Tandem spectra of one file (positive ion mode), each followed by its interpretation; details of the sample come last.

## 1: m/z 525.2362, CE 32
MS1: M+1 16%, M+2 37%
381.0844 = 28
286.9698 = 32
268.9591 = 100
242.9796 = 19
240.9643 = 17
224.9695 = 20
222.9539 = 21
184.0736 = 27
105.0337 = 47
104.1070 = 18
Low-mass fragments fit 104.1070 C5H14NO+. Commonly read as 104.1070 (choline), though other structures fit. Elutes at 16.9 min.

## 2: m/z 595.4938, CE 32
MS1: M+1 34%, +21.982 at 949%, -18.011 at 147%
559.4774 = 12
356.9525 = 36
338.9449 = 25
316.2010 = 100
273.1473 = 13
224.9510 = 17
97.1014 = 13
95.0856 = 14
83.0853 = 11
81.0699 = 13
Tentative composition C36H67O6+. Another ion of the same compound would help confirm this. Elutes at 16.9 min.

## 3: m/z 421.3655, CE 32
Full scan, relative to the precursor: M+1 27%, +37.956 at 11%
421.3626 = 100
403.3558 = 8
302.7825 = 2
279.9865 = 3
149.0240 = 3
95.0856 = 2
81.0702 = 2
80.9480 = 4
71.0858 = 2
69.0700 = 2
Losses from the precursor: H2O to 403.3558. Low-mass fragments fit 95.0856 C7H11+, 81.0702 C6H9+, 71.0858 C5H11+, 69.0700 C5H9+. Elutes at 16.9 min.

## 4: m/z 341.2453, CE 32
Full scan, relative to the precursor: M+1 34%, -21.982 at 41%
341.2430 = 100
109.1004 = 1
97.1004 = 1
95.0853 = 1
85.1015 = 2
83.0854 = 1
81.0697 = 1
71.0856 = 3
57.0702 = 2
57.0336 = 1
Low-mass fragments fit 95.0853 C7H11+, 85.1015 C6H13+, 83.0854 C6H11+, 81.0697 C6H9+, 71.0856 C5H11+, 57.0702 C4H9+, 57.0336 C3H5O+. Tentative formulas, best first: C21H34NaO2+, score 0.14. Elutes at 16.9 min.

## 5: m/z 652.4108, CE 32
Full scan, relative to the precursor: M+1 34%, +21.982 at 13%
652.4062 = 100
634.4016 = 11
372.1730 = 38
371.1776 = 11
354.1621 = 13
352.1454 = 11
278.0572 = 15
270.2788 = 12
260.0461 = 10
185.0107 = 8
Losses from the precursor: H2O to 634.4016. Elutes at 16.9 min.

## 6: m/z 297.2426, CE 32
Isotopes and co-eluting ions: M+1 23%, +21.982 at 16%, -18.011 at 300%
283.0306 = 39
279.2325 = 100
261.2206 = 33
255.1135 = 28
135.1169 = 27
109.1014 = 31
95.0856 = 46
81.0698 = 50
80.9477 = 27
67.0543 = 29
A weak lead: FA 18:1;O2, C18H34O4, [M+H-H2O]+. Elutes at 16.9 min.
Assigned peaks: 67.0543 = C5H7+ | 81.0698 = C6H9+ | 95.0856 = C7H11+ | 109.1014 = C8H13+ | 135.1169 = C10H15+ | 261.2206 = C18H29O+ (loss of 2 H2O) | 279.2325 = C18H31O2+ (loss of H2O)

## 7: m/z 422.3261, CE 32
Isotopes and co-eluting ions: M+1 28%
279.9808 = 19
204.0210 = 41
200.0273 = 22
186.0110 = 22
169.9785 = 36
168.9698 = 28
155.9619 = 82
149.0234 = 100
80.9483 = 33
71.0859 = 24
Tentative composition C25H44NO4+. Elutes at 16.9 min.

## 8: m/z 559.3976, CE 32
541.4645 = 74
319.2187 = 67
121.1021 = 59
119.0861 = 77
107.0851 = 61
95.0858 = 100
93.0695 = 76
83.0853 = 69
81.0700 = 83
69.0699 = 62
Tentative composition C32H56NaO6+. The spectrum may be mixed. Elutes at 16.9 min.
Assigned peaks: 69.0699 = C5H9+ | 81.0700 = C6H9+ | 83.0853 = C6H11+ | 93.0695 = C7H9+ | 95.0858 = C7H11+ | 107.0851 = C8H11+ | 119.0861 = C9H11+ | 121.1021 = C9H13+

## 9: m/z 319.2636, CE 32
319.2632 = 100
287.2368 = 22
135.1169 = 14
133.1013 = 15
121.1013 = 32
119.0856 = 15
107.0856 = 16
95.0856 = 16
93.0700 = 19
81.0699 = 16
A weak lead: FA 20:3;O methyl ester, C21H36O3, [M+H-H2O]+. The spectrum may be mixed. Elutes at 16.9 min.
Assigned peaks: 81.0699 = C6H9+ | 93.0700 = C7H9+ | 95.0856 = C7H11+ | 107.0856 = C8H11+ | 119.0856 = C9H11+ | 121.1013 = C9H13+ | 133.1013 = C10H13+ | 135.1169 = C10H15+ | 287.2368 = C20H31O+ (loss of CH4O) | 319.2632 = C21H35O2+ precursor

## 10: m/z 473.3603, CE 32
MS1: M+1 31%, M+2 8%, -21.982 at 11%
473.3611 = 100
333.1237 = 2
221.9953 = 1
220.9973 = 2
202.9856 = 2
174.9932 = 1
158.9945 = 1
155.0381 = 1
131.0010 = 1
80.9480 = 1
Tentative composition C28H50NaO4+. Another ion of the same compound would help confirm this. Elutes at 16.9 min.

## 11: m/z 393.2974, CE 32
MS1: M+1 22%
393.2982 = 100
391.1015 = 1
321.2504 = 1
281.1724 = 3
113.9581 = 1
Tentative composition C22H42NaO4+. Elutes at 16.9 min.
Assigned peaks: 281.1724 = C14H26NaO4+ | 393.2982 = C22H42NaO4+ precursor
Structure candidates for C22H42O4 [M+Na]+, most likely first: Di(2-ethylhexyl) adipate, CCCCC(CC)COC(=O)CCCCC(=O)OCC(CC)CCCC, p=0.47 | something else, p=0.53

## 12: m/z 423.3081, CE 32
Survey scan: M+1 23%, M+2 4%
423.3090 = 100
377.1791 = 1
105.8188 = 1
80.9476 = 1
Tentative composition C23H44NaO5+. Another ion of the same compound would help confirm this. Elutes at 16.9 min.

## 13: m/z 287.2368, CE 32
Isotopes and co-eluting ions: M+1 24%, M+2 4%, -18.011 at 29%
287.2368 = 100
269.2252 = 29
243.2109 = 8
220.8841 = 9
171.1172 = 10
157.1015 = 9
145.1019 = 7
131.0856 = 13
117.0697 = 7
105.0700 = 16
Ion formula C20H31O+; adduct and structure open. Elutes at 16.9 min.
Assigned peaks: 105.0700 = C8H9+ | 117.0697 = C9H9+ | 131.0856 = C10H11+ | 145.1019 = C11H13+ | 157.1015 = C12H13+ | 171.1172 = C13H15+ | 243.2109 = C18H27+ (loss of C2H4O) | 287.2368 = C20H31O+ precursor

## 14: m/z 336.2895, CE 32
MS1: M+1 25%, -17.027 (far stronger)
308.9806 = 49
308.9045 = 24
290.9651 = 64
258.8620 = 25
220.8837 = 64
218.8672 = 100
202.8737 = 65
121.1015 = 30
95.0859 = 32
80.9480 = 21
Ion formula C21H38NO2+; adduct and structure open. Some main peaks are unassigned, so the spectrum may be mixed. Elutes at 16.9 min.

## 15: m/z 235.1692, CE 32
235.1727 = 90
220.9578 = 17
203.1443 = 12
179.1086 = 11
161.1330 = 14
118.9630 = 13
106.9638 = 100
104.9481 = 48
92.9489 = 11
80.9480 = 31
Low-mass fragments fit 161.1330 C12H17+. The spectrum may be mixed. Elutes at 16.9 min.

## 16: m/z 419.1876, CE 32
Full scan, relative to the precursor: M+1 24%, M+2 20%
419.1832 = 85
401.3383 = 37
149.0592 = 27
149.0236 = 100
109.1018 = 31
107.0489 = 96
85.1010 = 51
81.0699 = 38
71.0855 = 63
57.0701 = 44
Low-mass fragments fit 107.0489 C7H7O+, 85.1010 C6H13+, 81.0699 C6H9+, 71.0855 C5H11+, 57.0701 C4H9+. Elutes at 16.9 min.

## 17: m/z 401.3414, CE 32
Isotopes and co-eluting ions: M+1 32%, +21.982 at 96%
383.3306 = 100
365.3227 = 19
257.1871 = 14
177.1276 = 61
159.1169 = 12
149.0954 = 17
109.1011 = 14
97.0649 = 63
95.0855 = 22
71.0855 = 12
Losses from the precursor: H2O to 383.3306. Tentative formulas, best first: C27H45O2+, score 0.96. Assuming C27H45O2+: fragments: 383.3306 C27H43O+, 177.1276 C12H17O+, 159.1169 C12H15+, 149.0954 C10H13O+, 109.1011 C8H13+, 97.0649 C6H9O+, 95.0855 C7H11+, 71.0855 C5H11+. Elutes at 16.9 min.

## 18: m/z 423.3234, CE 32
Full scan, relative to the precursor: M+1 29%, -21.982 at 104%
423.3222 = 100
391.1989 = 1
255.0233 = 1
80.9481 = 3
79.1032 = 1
Ion formula C27H44NaO2+; adduct and structure open. Another ion of the same compound would help confirm this. Elutes at 16.9 min.

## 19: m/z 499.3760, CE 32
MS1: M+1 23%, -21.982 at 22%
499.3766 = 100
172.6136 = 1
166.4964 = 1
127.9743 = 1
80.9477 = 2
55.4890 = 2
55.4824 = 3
Ion formula C30H52NaO4+; adduct and structure open. Another ion of the same compound would help confirm this. Elutes at 16.9 min.

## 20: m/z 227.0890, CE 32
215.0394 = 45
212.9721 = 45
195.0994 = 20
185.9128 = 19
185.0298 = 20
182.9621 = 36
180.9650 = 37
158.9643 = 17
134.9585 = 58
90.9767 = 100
Reads as inorganic or metal-containing ion. The spectrum may be mixed. Elutes at 17.0 min.

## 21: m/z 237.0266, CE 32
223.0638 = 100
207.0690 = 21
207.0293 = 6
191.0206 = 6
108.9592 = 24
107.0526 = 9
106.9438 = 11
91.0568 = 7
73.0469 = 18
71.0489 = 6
Reads as siloxane background ion. The spectrum may be mixed. Elutes at 17.0 min.

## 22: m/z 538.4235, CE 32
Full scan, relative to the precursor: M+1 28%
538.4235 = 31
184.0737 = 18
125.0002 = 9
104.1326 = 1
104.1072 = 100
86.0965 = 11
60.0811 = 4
Likely formula C28H60NO6P ([M+H]+, ion C28H61NO6P+). Likely class: Glycerophospholipids. Elutes at 17.0 min.
Assigned peaks: 86.0965 = C5H12N+ | 104.1072 = C5H14NO+ | 125.0002 = C2H6O4P+ | 184.0737 = C5H15NO4P+ | 538.4235 = C28H61NO6P+ precursor

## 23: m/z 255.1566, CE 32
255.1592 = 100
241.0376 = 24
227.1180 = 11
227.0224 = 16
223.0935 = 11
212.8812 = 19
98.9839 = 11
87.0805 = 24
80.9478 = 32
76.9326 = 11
Low-mass fragments fit 87.0805 C5H11O+. The spectrum may be mixed. Elutes at 17.0 min.

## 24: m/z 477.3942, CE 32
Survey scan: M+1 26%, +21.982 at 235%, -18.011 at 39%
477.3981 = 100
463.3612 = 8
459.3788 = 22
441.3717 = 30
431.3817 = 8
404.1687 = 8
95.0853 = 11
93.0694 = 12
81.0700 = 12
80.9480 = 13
Low-mass fragments fit 95.0853 C7H11+, 93.0694 C7H9+, 81.0700 C6H9+. Elutes at 17.0 min.

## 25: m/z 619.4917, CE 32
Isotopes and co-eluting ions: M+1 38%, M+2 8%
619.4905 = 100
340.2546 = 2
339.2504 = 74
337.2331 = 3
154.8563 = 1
Tentative composition C36H68NaO6+. Elutes at 17.0 min.
Assigned peaks: 339.2504 = C18H36NaO4+ | 619.4905 = C36H68NaO6+ precursor

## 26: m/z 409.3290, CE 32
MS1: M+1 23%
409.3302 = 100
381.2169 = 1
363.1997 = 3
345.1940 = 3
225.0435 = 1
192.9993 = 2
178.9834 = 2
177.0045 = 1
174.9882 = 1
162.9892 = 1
Tentative composition C23H46NaO4+. Another ion of the same compound would help confirm this. Elutes at 17.0 min.

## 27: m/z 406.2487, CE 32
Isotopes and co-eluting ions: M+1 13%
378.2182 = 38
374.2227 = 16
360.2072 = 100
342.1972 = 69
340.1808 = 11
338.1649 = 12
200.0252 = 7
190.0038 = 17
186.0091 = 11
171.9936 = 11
Losses from the precursor: C2H4 to 378.2182, CH4O to 374.2227, C2H6O to 360.2072. Elutes at 17.0 min.

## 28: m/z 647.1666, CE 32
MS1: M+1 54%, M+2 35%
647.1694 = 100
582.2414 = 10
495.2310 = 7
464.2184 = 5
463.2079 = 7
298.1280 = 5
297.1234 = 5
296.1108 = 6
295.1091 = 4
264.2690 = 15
No confident match or formula. Elutes at 17.0 min.

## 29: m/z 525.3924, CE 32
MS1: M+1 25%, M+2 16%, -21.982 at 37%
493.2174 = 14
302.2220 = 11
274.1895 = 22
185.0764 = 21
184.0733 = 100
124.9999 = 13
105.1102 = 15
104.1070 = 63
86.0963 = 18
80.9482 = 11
Low-mass fragments fit 104.1070 C5H14NO+, 86.0963 C5H12N+. Commonly read as 104.1070 (choline), though other structures fit. Elutes at 17.0 min.

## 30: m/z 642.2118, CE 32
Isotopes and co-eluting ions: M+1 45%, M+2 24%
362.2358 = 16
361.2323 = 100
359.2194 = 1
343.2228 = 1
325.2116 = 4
Reads as siloxane background ion. A better scan would help confirm this. Elutes at 17.0 min.

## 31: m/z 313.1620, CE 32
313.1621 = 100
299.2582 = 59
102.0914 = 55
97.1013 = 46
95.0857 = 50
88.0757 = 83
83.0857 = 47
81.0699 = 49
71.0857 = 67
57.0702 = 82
Tentative composition C14H26NaO6+. The call may need more than this one scan. The spectrum may be mixed. Elutes at 17.0 min.
Assigned peaks: 57.0702 = C4H9+ | 71.0857 = C5H11+ | 81.0699 = C6H9+ | 83.0857 = C6H11+ | 95.0857 = C7H11+ | 97.1013 = C7H13+ | 313.1621 = C14H26NaO6+ precursor

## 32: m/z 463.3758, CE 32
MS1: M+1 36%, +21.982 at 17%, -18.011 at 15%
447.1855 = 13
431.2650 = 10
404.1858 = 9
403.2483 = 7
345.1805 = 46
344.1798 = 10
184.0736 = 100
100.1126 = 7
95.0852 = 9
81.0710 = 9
Low-mass fragments fit 100.1126 C6H14N+, 95.0852 C7H11+. Elutes at 17.0 min.

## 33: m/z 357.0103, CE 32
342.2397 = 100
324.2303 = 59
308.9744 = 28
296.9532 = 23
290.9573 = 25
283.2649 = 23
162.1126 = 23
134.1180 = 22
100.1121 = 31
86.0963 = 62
Reads as inorganic or metal-containing ion. A better scan would help confirm this. Elutes at 17.0 min.

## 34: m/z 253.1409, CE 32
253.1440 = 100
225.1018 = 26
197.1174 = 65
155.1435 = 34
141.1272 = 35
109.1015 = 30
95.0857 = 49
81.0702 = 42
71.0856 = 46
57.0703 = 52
Low-mass fragments fit 155.1435 C10H19O+, 141.1272 C9H17O+, 109.1015 C8H13+, 95.0857 C7H11+, 81.0702 C6H9+, 71.0856 C5H11+, 57.0703 C4H9+. Tentative formulas, best first: C12H22NaO4+, score 0.09. The spectrum may be mixed. Elutes at 17.0 min.

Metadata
Species: Homo sapiens
Instrument: Thermo Q Exactive HF-X Orbitrap
Study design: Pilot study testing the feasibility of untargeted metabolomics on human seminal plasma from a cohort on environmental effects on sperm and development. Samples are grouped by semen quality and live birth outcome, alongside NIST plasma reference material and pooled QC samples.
Material: NIST SRM 1950 blood plasma
Run type: standard
Sample: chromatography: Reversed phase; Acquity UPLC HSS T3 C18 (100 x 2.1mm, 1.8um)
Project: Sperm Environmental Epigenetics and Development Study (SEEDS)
